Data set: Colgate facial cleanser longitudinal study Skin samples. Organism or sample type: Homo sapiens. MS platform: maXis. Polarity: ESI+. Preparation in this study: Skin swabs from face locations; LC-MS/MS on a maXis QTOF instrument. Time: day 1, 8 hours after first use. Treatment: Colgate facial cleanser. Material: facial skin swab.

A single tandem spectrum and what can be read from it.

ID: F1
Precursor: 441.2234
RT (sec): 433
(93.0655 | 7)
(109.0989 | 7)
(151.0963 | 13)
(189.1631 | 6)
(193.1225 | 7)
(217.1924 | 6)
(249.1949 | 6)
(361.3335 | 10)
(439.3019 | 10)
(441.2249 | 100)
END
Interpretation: Best ion formula, uncertain: C24H34NaO6+.
